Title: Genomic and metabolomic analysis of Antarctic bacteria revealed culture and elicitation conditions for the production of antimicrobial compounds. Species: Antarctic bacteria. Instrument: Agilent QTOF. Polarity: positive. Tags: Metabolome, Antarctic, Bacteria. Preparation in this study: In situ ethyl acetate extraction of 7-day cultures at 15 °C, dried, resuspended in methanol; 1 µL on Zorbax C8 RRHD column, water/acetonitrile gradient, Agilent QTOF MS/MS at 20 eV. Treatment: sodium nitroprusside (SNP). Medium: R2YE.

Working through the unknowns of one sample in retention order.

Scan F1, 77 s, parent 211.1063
53.0374 27 C4H5+ loss of C6H10N2O3
55.0149 18
58.0680 7
81.0332 62 C5H5O+ loss of C5H10N2O2
107.0122 10
109.0275 41 C6H5O2+ loss of C4H10N2O
127.0507 6 C5H7N2O2+ loss of C5H8O
137.0238 100 C7H5O3+ loss of C3H10N2
138.0269 13
168.0685 5
Identity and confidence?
Ion C10H15N2O3+, likely [M+H]+ of C10H14N2O3; structure open. Confidence 0.76.
Candidates for C10H14N2O3 [M+H]+, with the chance of each: N-(3-aminopropyl)-2,3-dihydroxybenzamide, NCCCNC(=O)c1cccc(O)c1O, p=0.44 | N-(3-aminopropyl)-2,5-dihydroxybenzamide, NCCCNC(=O)c1cc(O)ccc1O, p=0.07 | not listed, p=0.49

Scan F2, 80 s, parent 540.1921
110.0475 1
161.0331 1
180.1100 3 C7H15N3NaO+
250.1534 1
268.1660 1
295.1583 2
404.1729 12
405.1734 3
512.1594 1 C23H27N3NaO9+ loss of C2H4
540.1943 100 C25H31N3NaO9+ (precursor)
Which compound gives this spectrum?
Ion C25H31N3NaO9+, likely [M+Na]+ of C25H31N3O9; structure open. Another ion of the same compound would help confirm this. Confidence 0.71.

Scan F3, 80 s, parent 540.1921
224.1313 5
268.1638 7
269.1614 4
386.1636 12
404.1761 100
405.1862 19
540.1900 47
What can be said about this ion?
Ion C25H31N3NaO9+, likely [M+Na]+ of C25H31N3O9; structure open. Another ion of the same compound would help confirm this. Confidence 0.71.

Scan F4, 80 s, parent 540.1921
224.1345 39 C9H19N3NaO2+
233.0811 8 C13H13O4+
250.1511 21 C11H21N3NaO2+
268.1621 100
269.1655 10
289.0898 9
289.1092 10
360.1446 16
361.1519 9
404.1704 18
Best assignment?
Ion C25H31N3NaO9+, likely [M+Na]+ of C25H31N3O9; structure open. Another ion of the same compound would help confirm this. Confidence 0.71.

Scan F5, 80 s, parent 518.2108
126.0865 12
154.0826 65 C3H12N3O4+
228.1680 21 C11H22N3O2+
237.1182 13
251.0906 14 C13H15O5+
364.1867 100
365.1841 22 C22H25N2O3+ loss of C3H7NO6
382.1940 58 C18H28N3O6+ loss of C7H4O3
500.2011 47 C25H30N3O8+ loss of H2O
501.1988 43
Identity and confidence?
Ion C25H32N3O9+, likely [M+H]+ of C25H31N3O9; structure open. Confidence 0.74.
Candidates for C25H31N3O9 [M+H]+, with the chance of each: O=C(O)CCC(=O)N(CCCCNC(=O)c1cccc(O)c1O)CCCNC(=O)c1cccc(O)c1O, p=0.21 | not listed, p=0.79

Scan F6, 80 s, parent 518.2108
82.0640 26 C5H8N+
110.0927 16
126.0880 72
137.0188 62 C2H5N2O5+
144.0958 33
155.0862 14 C12H11+
193.1269 17
194.0769 100 C5H12N3O5+
211.1054 24 C10H15N2O3+
211.1401 21
What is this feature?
Ion C25H32N3O9+, likely [M+H]+ of C25H31N3O9; structure open. This scan alone may not settle the call. Confidence 0.71.
Candidates for C25H31N3O9 [M+H]+, with the chance of each: O=C(O)CCC(=O)N(CCCCNC(=O)c1cccc(O)c1O)CCCNC(=O)c1cccc(O)c1O, p=0.13 | not listed, p=0.87

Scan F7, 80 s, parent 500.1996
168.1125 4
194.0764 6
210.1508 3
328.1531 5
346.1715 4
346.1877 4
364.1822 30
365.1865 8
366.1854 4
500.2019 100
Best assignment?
Ion formula probably C25H30N3O8+. Another ion of the same compound would help confirm this.

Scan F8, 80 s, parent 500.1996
137.0195 13 C2H5N2O5+
193.1355 8
194.0782 52
195.0797 6
210.1543 6
290.1484 6 C15H20N3O3+
346.1695 21
364.1836 100 C18H26N3O5+ loss of C7H4O3
365.1856 28
500.2033 12 C25H30N3O8+ (precursor)
Identity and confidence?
Ion formula probably C25H30N3O8+. Confidence 0.65.
